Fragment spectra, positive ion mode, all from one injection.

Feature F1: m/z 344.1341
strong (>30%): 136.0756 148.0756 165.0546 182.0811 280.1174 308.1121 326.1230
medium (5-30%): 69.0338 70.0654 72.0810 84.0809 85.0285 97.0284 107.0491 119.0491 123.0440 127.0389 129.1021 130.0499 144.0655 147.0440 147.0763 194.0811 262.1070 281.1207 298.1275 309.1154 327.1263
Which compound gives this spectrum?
[M+H]+ of C15H21NO8; probably N-Fructosyl tyrosine, O=C(O)C(Cc1ccc(O)cc1)NCC1(O)OC(CO)C(O)C1O or a near isomer. Class: Carboxylic acids and derivatives. Eluted at 0.4 min.
Fragment ions: 69.0338 = C4H5O+; 70.0654 = C4H8N+; 72.0810 = C4H10N+; 84.0809 = C5H10N+; 85.0285 = C4H5O2+; 97.0284 = C5H5O2+; 107.0491 = C7H7O+; 119.0491 = C8H7O+; 123.0440 = C7H7O2+; 127.0389 = C6H7O3+; 130.0499 = C5H8NO3+; 144.0655 = C6H10NO3+; 147.0440 = C9H7O2+ loss of C6H15NO6; 148.0756 = C9H10NO+ loss of C6H12O7; 165.0546 = C9H9O3+ loss of C6H13NO5; 182.0811 = C9H12NO3+ loss of C6H10O5; 194.0811 = C10H12NO3+ loss of C5H10O5; 262.1070 = C14H16NO4+ loss of CH6O4; 280.1174 = C14H18NO5+ loss of CH2O2 + H2O; 298.1275 = C14H20NO6+ loss of CH2O2; 308.1121 = C15H18NO6+ loss of 2 H2O; 326.1230 = C15H20NO7+ loss of H2O
Chance of each structure for C15H21NO8 [M+H]+: N-Fructosyl tyrosine, O=C(O)C(Cc1ccc(O)cc1)NCC1(O)OC(CO)C(O)C1O, p=27%; N-(1-deoxy-fructopyranos-1-yl)-tyrosine betaine, O=C(O)C(Cc1ccc(O)cc1)NCC1(O)OCC(O)C(O)C1O, p=15%; O=C(O)C(Cc1ccc(O)cc1)NCC(=O)C(O)C(O)C(O)CO, p=3%; none of these, p=55%

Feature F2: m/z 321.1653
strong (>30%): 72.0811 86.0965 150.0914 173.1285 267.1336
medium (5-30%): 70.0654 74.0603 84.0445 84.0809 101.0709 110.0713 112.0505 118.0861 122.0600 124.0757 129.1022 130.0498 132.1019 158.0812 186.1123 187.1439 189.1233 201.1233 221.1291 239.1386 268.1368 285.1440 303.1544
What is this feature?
Likely formula C13H24N2O7 ([M+H]+, ion C13H25N2O7+). This scan alone may not settle the call. Eluted at 0.4 min.
Fragment ions: 70.0654 = C4H8N+; 72.0811 = C4H10N+; 74.0603 = C3H8NO+; 84.0445 = C4H6NO+; 84.0809 = C5H10N+; 86.0965 = C5H12N+; 101.0709 = C4H9N2O+; 118.0861 = C5H12NO2+; 122.0600 = C7H8NO+ loss of C6H17NO6; 124.0757 = C7H10NO+ loss of C6H15NO6; 130.0498 = C5H8NO3+ loss of C8H17NO4; 132.1019 = C6H14NO2+ loss of C7H11NO5; 150.0914 = C9H12NO+ loss of C4H13NO6; 158.0812 = C7H12NO3+ loss of C6H13NO4; 173.1285 = C8H17N2O2+ loss of C5H8O5; 186.1123 = C9H16NO3+ loss of C4H9NO4; 187.1439 = C9H19N2O2+ loss of C4H6O5; 189.1233 = C8H17N2O3+ loss of C5H8O4; 201.1233 = C9H17N2O3+ loss of C4H8O4; 221.1291 = C12H17N2O2+ loss of CH8O5; 239.1386 = C12H19N2O3+ loss of CH6O4; 267.1336 = C13H19N2O4+ loss of 3 H2O; 285.1440 = C13H21N2O5+ loss of 2 H2O; 303.1544 = C13H23N2O6+ loss of H2O

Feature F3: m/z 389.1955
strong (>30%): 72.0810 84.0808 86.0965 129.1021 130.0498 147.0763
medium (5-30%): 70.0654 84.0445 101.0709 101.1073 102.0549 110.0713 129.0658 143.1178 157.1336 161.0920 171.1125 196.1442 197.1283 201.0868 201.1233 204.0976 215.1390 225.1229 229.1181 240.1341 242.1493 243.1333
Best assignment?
Fragments with one fitting formula: 161.0920 C6H13N2O3+, 157.1336 C8H17N2O+, 147.0763 C5H11N2O3+, 143.1178 C7H15N2O+, 130.0498 C5H8NO3+, 129.0658 C5H9N2O2+, 110.0713 C5H8N3+, 102.0549 C4H8NO2+, 101.1073 C5H13N2+, 101.0709 C4H9N2O+, 86.0965 C5H12N+, 84.0808 C5H10N+, 84.0445 C4H6NO+, 72.0810 C4H10N+, 70.0654 C4H8N+. Commonly read as 86.0965 (leucine or isoleucine immonium), 84.0808 (lysine or pipecolate immonium), 84.0445 (glutamate or glutamine fragment), though other structures fit. Tentative formulas, best first: C15H29N6O4S+ (100% of fragment height). Eluted at 0.4 min.

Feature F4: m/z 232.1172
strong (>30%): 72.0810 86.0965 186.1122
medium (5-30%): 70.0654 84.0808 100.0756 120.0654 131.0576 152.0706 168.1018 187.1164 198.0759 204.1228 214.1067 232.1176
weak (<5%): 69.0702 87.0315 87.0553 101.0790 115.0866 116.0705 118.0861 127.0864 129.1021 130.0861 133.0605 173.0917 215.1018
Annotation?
The ion is C10H18NO5+. Class: Carboxylic acids and derivatives. This scan alone may not settle the call. Eluted at 0.3 min.
Fragment ions: 70.0654 = C4H8N+ loss of C6H10O5; 72.0810 = C4H10N+ loss of C6H8O5; 84.0808 = C5H10N+ loss of C5H8O5; 86.0965 = C5H12N+ loss of C5H6O5; 100.0756 = C5H10NO+ loss of C5H8O4; 116.0705 = C5H10NO2+ loss of C5H8O3; 130.0861 = C6H12NO2+ loss of C4H6O3; 152.0706 = C8H10NO2+ loss of C2H8O3; 168.1018 = C9H14NO2+ loss of CH2O2 + H2O; 186.1122 = C9H16NO3+ loss of CH2O2; 198.0759 = C9H12NO4+ loss of CH6O; 204.1228 = C9H18NO4+ loss of CO; 214.1067 = C10H16NO4+ loss of H2O; 232.1176 = C10H18NO5+ precursor

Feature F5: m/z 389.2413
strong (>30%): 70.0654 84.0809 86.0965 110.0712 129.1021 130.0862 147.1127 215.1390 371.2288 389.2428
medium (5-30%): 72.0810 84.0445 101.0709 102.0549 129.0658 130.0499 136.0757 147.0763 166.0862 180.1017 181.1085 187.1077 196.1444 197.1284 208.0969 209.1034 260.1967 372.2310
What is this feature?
Tentative formulas, best first: C22H33N2O4+ (88% of fragment height). The first would be C22H32N2O4 as [M+H]+. Under C22H33N2O4+: assigned ions: 215.1390 C10H19N2O3+, 208.0969 C11H14NO3+, 197.1284 C10H17N2O2+, 187.1077 C8H15N2O3+, 180.1017 C10H14NO2+, 166.0862 C9H12NO2+, 147.1127 C6H15N2O2+, 147.0763 C5H11N2O3+, 130.0862 C6H12NO2+, 130.0499 C5H8NO3+, 129.0658 C5H9N2O2+, 102.0549 C4H8NO2+, 101.0709 C4H9N2O+, 86.0965 C5H12N+, 84.0809 C5H10N+, 84.0445 C4H6NO+, 72.0810 C4H10N+, 70.0654 C4H8N+. Eluted at 0.4 min.

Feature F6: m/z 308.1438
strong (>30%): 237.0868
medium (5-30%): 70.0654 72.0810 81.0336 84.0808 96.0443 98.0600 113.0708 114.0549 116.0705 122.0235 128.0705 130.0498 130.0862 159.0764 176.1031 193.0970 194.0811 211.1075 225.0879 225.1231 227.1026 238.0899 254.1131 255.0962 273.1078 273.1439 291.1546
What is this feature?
Losses from the precursor: H2O + NH3 to 273.1078, 3 H2O to 254.1131. Fragments with one fitting formula: 159.0764 C6H11N2O3+, 130.0862 C6H12NO2+, 130.0498 C5H8NO3+, 128.0705 C6H10NO2+, 116.0705 C5H10NO2+, 114.0549 C5H8NO2+, 113.0708 C5H9N2O+, 98.0600 C5H8NO+, 96.0443 C5H6NO+, 84.0808 C5H10N+, 81.0336 C5H5O+, 72.0810 C4H10N+, 70.0654 C4H8N+. Commonly read as 84.0808 (lysine or pipecolate immonium), 70.0654 (proline immonium), though other structures fit. Eluted at 0.3 min.

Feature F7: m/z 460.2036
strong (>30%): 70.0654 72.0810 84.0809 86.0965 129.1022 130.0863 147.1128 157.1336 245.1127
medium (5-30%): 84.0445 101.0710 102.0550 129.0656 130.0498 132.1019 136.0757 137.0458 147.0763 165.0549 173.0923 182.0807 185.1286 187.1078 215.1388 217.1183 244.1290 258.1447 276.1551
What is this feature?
Fragments with one fitting formula: 157.1336 C8H17N2O+, 147.1128 C6H15N2O2+, 147.0763 C5H11N2O3+, 132.1019 C6H14NO2+, 130.0863 C6H12NO2+, 130.0498 C5H8NO3+, 129.0656 C5H9N2O2+, 102.0550 C4H8NO2+, 101.0710 C4H9N2O+, 86.0965 C5H12N+, 84.0809 C5H10N+, 84.0445 C4H6NO+, 72.0810 C4H10N+, 70.0654 C4H8N+. Commonly read as 86.0965 (leucine or isoleucine immonium), 84.0809 (lysine or pipecolate immonium), 84.0445 (glutamate or glutamine fragment), though other structures fit. Tentative formulas, best first: C18H30N5O9+ (100% of fragment height). Eluted at 0.4 min.

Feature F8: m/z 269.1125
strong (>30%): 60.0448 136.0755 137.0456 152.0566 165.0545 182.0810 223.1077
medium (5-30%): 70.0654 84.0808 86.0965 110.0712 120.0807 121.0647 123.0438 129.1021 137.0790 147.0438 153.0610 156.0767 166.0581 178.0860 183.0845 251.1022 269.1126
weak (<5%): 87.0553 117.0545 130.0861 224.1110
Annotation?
[M+H]+ of C12H16N2O5; a weak lead is Ser-Tyr, NC(CO)C(=O)NC(Cc1ccc(O)cc1)C(=O)O or something close to it. Class: Carboxylic acids and derivatives. Eluted at 0.4 min.
Fragment ions: 60.0448 = C2H6NO+; 70.0654 = C4H8N+ loss of C8H9NO5; 84.0808 = C5H10N+ loss of C7H7NO5; 86.0965 = C5H12N+ loss of C7H5NO5; 87.0553 = C3H7N2O+ loss of C9H10O4; 117.0545 = C5H9O3+ loss of C7H8N2O2; 121.0647 = C8H9O+ loss of C4H8N2O4; 123.0438 = C7H7O2+ loss of C5H10N2O3; 130.0861 = C6H12NO2+ loss of C6H5NO3; 147.0438 = C9H7O2+ loss of C3H10N2O3; 165.0545 = C9H9O3+ loss of C3H8N2O2; 178.0860 = C10H12NO2+ loss of C2H5NO3; 182.0810 = C9H12NO3+ loss of C3H5NO2; 223.1077 = C11H15N2O3+ loss of CH2O2; 251.1022 = C12H15N2O4+ loss of H2O; 269.1126 = C12H17N2O5+ precursor
Chance of each structure for C12H16N2O5 [M+H]+: Ser-Tyr, NC(CO)C(=O)NC(Cc1ccc(O)cc1)C(=O)O, p=68%; none of these, p=32%

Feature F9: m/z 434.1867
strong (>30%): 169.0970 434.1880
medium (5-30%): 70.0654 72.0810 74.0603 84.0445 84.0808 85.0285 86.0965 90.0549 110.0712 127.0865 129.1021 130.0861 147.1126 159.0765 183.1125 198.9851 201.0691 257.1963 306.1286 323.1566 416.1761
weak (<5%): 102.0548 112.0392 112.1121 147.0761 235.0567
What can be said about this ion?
Likely formula C17H31N5O4S2 ([M+H]+, ion C17H32N5O4S2+). This scan alone may not settle the call. Eluted at 0.3 min.
Fragment ions: 70.0654 = C4H8N+; 72.0810 = C4H10N+; 74.0603 = C3H8NO+; 84.0445 = C4H6NO+; 84.0808 = C5H10N+; 85.0285 = C4H5O2+; 86.0965 = C5H12N+; 90.0549 = C3H8NO2+; 102.0548 = C4H8NO2+; 110.0712 = C5H8N3+; 112.0392 = C5H6NO2+; 112.1121 = C7H14N+; 127.0865 = C6H11N2O+; 130.0861 = C6H12NO2+; 147.0761 = C5H11N2O3+; 147.1126 = C6H15N2O2+; 159.0765 = C6H11N2O3+; 169.0970 = C8H13N2O2+; 183.1125 = C9H15N2O2+; 257.1963 = C12H25N4O2+ loss of C5H7NO2S2; 306.1286 = C12H24N3O2S2+ loss of C5H8N2O2; 323.1566 = C12H27N4O2S2+ loss of C5H5NO2; 416.1761 = C17H30N5O3S2+ loss of H2O; 434.1880 = C17H32N5O4S2+ precursor

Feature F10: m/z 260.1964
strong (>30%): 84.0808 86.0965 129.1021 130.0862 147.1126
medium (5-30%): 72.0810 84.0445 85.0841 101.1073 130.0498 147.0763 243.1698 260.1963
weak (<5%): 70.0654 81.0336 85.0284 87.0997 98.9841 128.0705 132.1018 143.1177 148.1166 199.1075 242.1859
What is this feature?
[M+H]+ of C12H25N3O3; a weak lead is H-Lys-Leu-OH, CC(C)CC(NC(=O)C(N)CCCCN)C(=O)O or something close to it. Class: Carboxylic acids and derivatives. Eluted at 0.3 min.
Fragment ions: 72.0810 = C4H10N+ loss of C8H16N2O3; 84.0445 = C4H6NO+ loss of C8H20N2O2; 84.0808 = C5H10N+ loss of C7H16N2O3; 86.0965 = C5H12N+ loss of C7H14N2O3; 101.1073 = C5H13N2+ loss of C7H13NO3; 130.0498 = C5H8NO3+ loss of C7H18N2; 130.0862 = C6H12NO2+ loss of C6H14N2O; 132.1018 = C6H14NO2+ loss of C6H12N2O; 147.0763 = C5H11N2O3+ loss of C7H15N; 147.1126 = C6H15N2O2+ loss of C6H11NO; 243.1698 = C12H23N2O3+ loss of NH3; 260.1963 = C12H26N3O3+ precursor
Chance of each structure for C12H25N3O3 [M+H]+: H-Lys-Leu-OH, CC(C)CC(NC(=O)C(N)CCCCN)C(=O)O, p=55%; Lysyl-Isoleucine, CCC(C)C(NC(=O)C(N)CCCCN)C(=O)O, p=4%; none of these, p=41%

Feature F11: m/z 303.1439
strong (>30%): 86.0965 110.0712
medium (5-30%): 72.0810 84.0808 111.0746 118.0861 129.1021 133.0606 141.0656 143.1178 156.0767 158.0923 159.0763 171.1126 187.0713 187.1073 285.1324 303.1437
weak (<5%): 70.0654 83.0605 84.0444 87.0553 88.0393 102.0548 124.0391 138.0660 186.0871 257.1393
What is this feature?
[M+H]+ of C15H18N4O3; a weak lead is Histidinyl-Phenylalanine, NC(Cc1cnc[nH]1)C(=O)NC(Cc1ccccc1)C(=O)O or something close to it. Class: Carboxylic acids and derivatives. Eluted at 0.4 min.
Fragment ions: 72.0810 = C4H10N+; 84.0808 = C5H10N+; 86.0965 = C5H12N+; 110.0712 = C5H8N3+ loss of C10H11NO3; 118.0861 = C5H12NO2+ loss of C10H7N3O; 133.0606 = C4H9N2O3+ loss of C11H10N2; 138.0660 = C6H8N3O+ loss of C9H11NO2; 141.0656 = C6H9N2O2+ loss of C9H10N2O; 143.1178 = C7H15N2O+ loss of C8H4N2O2; 156.0767 = C6H10N3O2+ loss of C9H9NO; 158.0923 = C6H12N3O2+ loss of C9H7NO; 159.0763 = C6H11N2O3+ loss of C9H8N2; 171.1126 = C8H15N2O2+ loss of C7H4N2O; 186.0871 = C7H12N3O3+ loss of C8H7N; 187.1073 = C8H15N2O3+ loss of C7H4N2; 257.1393 = C14H17N4O+ loss of CH2O2; 303.1437 = C15H19N4O3+ precursor
Chance of each structure for C15H18N4O3 [M+H]+: Histidinyl-Phenylalanine, NC(Cc1cnc[nH]1)C(=O)NC(Cc1ccccc1)C(=O)O, p=14%; Phe-his, NC(Cc1ccccc1)C(=O)NC(Cc1cnc[nH]1)C(=O)O, p=6%; none of these, p=80%

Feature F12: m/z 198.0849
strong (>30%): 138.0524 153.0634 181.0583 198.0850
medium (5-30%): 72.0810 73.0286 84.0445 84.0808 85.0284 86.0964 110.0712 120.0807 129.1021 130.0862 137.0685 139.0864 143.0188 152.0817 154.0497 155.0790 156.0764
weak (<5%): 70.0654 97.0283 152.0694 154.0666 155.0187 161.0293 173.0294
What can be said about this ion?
Likely Citrulline, NC(=O)NCCCC(N)C(=O)O (C6H13N3O3, [M+Na]+). Class: Carboxylic acids and derivatives. Eluted at 0.3 min.
Fragment ions: 70.0654 = C4H8N+ loss of C2H5N2NaO3; 72.0810 = C4H10N+ loss of C2H3N2NaO3; 73.0286 = C3H5O2+ loss of C3H8N3NaO; 84.0445 = C4H6NO+ loss of C2H7N2NaO2; 84.0808 = C5H10N+ loss of CH3N2NaO3; 85.0284 = C4H5O2+ loss of C2H8N3NaO; 86.0964 = C5H12N+ loss of CHN2NaO3; 97.0283 = C5H5O2+ loss of CH8N3NaO; 110.0712 = C5H8N3+ loss of CH5NaO3; 130.0862 = C6H12NO2+ loss of HN2NaO; 137.0685 = C5H10N2NaO+ loss of CH3NO2; 138.0524 = C5H9NNaO2+ loss of CH4N2O; 153.0634 = C5H10N2NaO2+ loss of CH3NO; 155.0790 = C5H12N2NaO2+ loss of HNCO; 156.0764 = C6H10N3O2+ loss of H3NaO; 181.0583 = C6H10N2NaO3+ loss of NH3; 198.0850 = C6H13N3NaO3+ precursor
Chance of each structure for C6H13N3O3 [M+Na]+: Citrulline, NC(=O)NCCCC(N)C(=O)O, p=83%; none of these, p=17%

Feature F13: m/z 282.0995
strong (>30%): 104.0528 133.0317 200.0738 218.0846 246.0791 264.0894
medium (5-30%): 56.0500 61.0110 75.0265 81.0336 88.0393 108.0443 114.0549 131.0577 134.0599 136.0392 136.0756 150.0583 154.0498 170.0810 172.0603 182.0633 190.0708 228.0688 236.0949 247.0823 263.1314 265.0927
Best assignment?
Likely formula C10H19NO6S ([M+H]+, ion C10H20NO6S+). Eluted at 0.4 min.
Fragment ions: 56.0500 = C3H6N+; 61.0110 = C2H5S+; 75.0265 = C3H7S+; 81.0336 = C5H5O+; 88.0393 = C3H6NO2+ loss of C7H14O4S; 104.0528 = C4H10NS+ loss of C6H10O6; 108.0443 = C6H6NO+ loss of C4H14O5S; 114.0549 = C5H8NO2+ loss of C5H12O4S; 133.0317 = C5H9O2S+ loss of C5H11NO4; 134.0599 = C8H8NO+ loss of C2H12O5S; 136.0392 = C7H6NO2+ loss of C3H14O4S; 150.0583 = C5H12NO2S+ loss of C5H8O4; 154.0498 = C7H8NO3+ loss of C3H12O3S; 170.0810 = C8H12NO3+ loss of C2H8O3S; 172.0603 = C7H10NO4+ loss of C3H10O2S; 182.0633 = C9H12NOS+ loss of CH8O5; 190.0708 = C7H12NO5+ loss of C3H8OS; 200.0738 = C9H14NO2S+ loss of CH6O4; 218.0846 = C9H16NO3S+ loss of CH2O2 + H2O; 228.0688 = C10H14NO3S+ loss of 3 H2O; 236.0949 = C9H18NO4S+ loss of CH2O2; 246.0791 = C10H16NO4S+ loss of 2 H2O; 264.0894 = C10H18NO5S+ loss of H2O
Chance of each structure for C10H19NO6S [M+H]+: CSCCC(NCC(=O)C(O)C(O)CO)C(=O)O, p=12%; none of these, p=88%

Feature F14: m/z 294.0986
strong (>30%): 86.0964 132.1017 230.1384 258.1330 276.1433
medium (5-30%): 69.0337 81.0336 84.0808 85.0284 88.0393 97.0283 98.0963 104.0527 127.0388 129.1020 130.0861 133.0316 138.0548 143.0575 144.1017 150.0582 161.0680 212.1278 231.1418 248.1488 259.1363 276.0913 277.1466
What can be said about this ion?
Fragments with one fitting formula: 144.1017 C7H14NO2+, 138.0548 C7H8NO2+, 132.1017 C6H14NO2+, 130.0861 C6H12NO2+, 127.0388 C6H7O3+, 98.0963 C6H12N+, 97.0283 C5H5O2+, 88.0393 C3H6NO2+, 86.0964 C5H12N+, 85.0284 C4H5O2+, 84.0808 C5H10N+, 81.0336 C5H5O+, 69.0337 C4H5O+. Commonly read as 86.0964 (leucine or isoleucine immonium), though other structures fit. Eluted at 0.3 min.

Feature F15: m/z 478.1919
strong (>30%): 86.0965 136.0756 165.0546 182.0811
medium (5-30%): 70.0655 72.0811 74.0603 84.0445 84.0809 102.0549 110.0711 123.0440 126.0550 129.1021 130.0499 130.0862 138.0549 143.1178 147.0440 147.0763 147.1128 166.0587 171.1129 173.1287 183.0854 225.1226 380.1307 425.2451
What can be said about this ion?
Best ion formula, uncertain: C20H32NO12+. Eluted at 0.4 min.
Fragment ions: 70.0655 = C4H8N+; 72.0811 = C4H10N+; 74.0603 = C3H8NO+; 84.0445 = C4H6NO+; 84.0809 = C5H10N+; 86.0965 = C5H12N+; 102.0549 = C4H8NO2+; 123.0440 = C7H7O2+; 126.0550 = C6H8NO2+; 130.0499 = C5H8NO3+; 130.0862 = C6H12NO2+; 138.0549 = C7H8NO2+; 147.0440 = C9H7O2+; 165.0546 = C9H9O3+; 182.0811 = C9H12NO3+; 380.1307 = C15H24O11+•

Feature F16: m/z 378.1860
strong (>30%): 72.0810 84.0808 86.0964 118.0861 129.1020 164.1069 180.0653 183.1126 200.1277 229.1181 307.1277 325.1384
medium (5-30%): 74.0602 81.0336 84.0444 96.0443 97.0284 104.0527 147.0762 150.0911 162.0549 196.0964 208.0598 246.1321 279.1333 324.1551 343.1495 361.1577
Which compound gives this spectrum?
Losses from the precursor: H2O + NH3 to 343.1495, 3 H2O to 324.1551. Tentative formulas, best first: C15H28N3O8+ (92% of fragment height). Under C15H28N3O8+: main product ions: 343.1495 C15H23N2O7+, 325.1384 C15H21N2O6+, 324.1551 C15H22N3O5+, 307.1277 C15H19N2O5+, 279.1333 C14H19N2O4+, 246.1321 C11H20NO5+, 229.1181 C10H17N2O4+, 200.1277 C10H18NO3+, 196.0964 C10H14NO3+, 183.1126 C9H15N2O2+, 180.0653 C9H10NO3+, 164.1069 C10H14NO+, 162.0549 C9H8NO2+, 150.0911 C9H12NO+, 147.0762 C5H11N2O3+, 118.0861 C5H12NO2+, 97.0284 C5H5O2+, 96.0443 C5H6NO+, 86.0964 C5H12N+, 84.0808 C5H10N+, 84.0444 C4H6NO+, 81.0336 C5H5O+, 74.0602 C3H8NO+, 72.0810 C4H10N+. Eluted at 0.4 min.

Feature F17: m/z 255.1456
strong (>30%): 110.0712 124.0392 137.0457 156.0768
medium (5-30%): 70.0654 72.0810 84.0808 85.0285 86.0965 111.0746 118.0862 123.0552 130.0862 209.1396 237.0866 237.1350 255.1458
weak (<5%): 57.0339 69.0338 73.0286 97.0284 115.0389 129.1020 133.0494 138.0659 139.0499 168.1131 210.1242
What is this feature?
[M+H]+ of C11H18N4O3; a weak lead is histidyl-dl-valine, CC(C)C(NC(=O)C(N)Cc1cnc[nH]1)C(=O)O or something close to it. Eluted at 0.3 min.
Fragment ions: 57.0339 = C3H5O+ loss of C8H14N4O2; 70.0654 = C4H8N+ loss of C7H11N3O3; 72.0810 = C4H10N+ loss of C7H9N3O3; 73.0286 = C3H5O2+ loss of C8H14N4O; 84.0808 = C5H10N+ loss of C6H9N3O3; 85.0285 = C4H5O2+ loss of C7H14N4O; 86.0965 = C5H12N+ loss of C6H7N3O3; 110.0712 = C5H8N3+ loss of C6H11NO3; 118.0862 = C5H12NO2+ loss of C6H7N3O; 123.0552 = C6H7N2O+ loss of C5H12N2O2; 124.0392 = C6H6NO2+ loss of C5H13N3O; 130.0862 = C6H12NO2+ loss of C5H7N3O; 137.0457 = C5H5N4O+ loss of C6H14O2; 138.0659 = C6H8N3O+ loss of C5H11NO2; 156.0768 = C6H10N3O2+ loss of C5H9NO; 209.1396 = C10H17N4O+ loss of CH2O2; 210.1242 = C10H16N3O2+ loss of CH3NO; 237.1350 = C11H17N4O2+ loss of H2O; 255.1458 = C11H19N4O3+ precursor

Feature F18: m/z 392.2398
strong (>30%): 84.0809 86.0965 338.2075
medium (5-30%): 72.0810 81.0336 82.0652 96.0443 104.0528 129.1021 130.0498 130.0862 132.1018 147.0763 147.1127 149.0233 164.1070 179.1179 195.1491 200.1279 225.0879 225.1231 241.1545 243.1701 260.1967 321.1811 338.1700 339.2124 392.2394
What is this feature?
Losses from the precursor: 3 H2O to 338.2075. Fragments with one fitting formula: 164.1070 C10H14NO+, 147.1127 C6H15N2O2+, 147.0763 C5H11N2O3+, 132.1018 C6H14NO2+, 130.0862 C6H12NO2+, 130.0498 C5H8NO3+, 96.0443 C5H6NO+, 86.0965 C5H12N+, 84.0809 C5H10N+, 82.0652 C5H8N+, 81.0336 C5H5O+, 72.0810 C4H10N+. Commonly read as 86.0965 (leucine or isoleucine immonium), 84.0809 (lysine or pipecolate immonium), though other structures fit. Eluted at 0.4 min.

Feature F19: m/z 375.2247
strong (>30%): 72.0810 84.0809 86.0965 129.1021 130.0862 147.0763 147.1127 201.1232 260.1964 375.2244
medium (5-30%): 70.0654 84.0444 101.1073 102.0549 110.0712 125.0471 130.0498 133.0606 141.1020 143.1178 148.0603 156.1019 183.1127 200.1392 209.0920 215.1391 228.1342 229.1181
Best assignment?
Likely formula C16H30N4O6 ([M+H]+, ion C16H31N4O6+). Class: Polypeptides. Eluted at 0.4 min.
Fragment ions: 70.0654 = C4H8N+; 72.0810 = C4H10N+; 84.0444 = C4H6NO+; 84.0809 = C5H10N+; 86.0965 = C5H12N+; 101.1073 = C5H13N2+; 102.0549 = C4H8NO2+; 110.0712 = C5H8N3+; 125.0471 = C6H7NO2+•; 130.0498 = C5H8NO3+; 130.0862 = C6H12NO2+; 133.0606 = C4H9N2O3+; 141.1020 = C7H13N2O+; 143.1178 = C7H15N2O+; 147.0763 = C5H11N2O3+; 147.1127 = C6H15N2O2+; 148.0603 = C5H10NO4+; 156.1019 = C8H14NO2+; 183.1127 = C9H15N2O2+ loss of C7H16N2O4; 200.1392 = C9H18N3O2+ loss of C7H13NO4; 201.1232 = C9H17N2O3+ loss of C7H14N2O3; 215.1391 = C10H19N2O3+ loss of C6H12N2O3; 228.1342 = C10H18N3O3+ loss of C6H13NO3; 229.1181 = C10H17N2O4+ loss of C6H14N2O2; 260.1964 = C12H26N3O3+ loss of C4H5NO3; 375.2244 = C16H31N4O6+ precursor
Chance of each structure for C16H30N4O6 [M+H]+: aspartylleucyllysine, CC(C)CC(NC(=O)C(N)CC(=O)O)C(=O)NC(CCCCN)C(=O)O, p=27%; aspartylisoleucyllysine, CCC(C)C(NC(=O)C(N)CC(=O)O)C(=O)NC(CCCCN)C(=O)O, p=6%; leucylaspartyllysine, CC(C)CC(N)C(=O)NC(CC(=O)O)C(=O)NC(CCCCN)C(=O)O, p=4%; none of these, p=63%

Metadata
Source: Mus musculus
Instrument: Q Exactive
Strain: C57BL/6N
Material: feces
Method: C18 UHPLC, Q Exactive, positive mode
Study: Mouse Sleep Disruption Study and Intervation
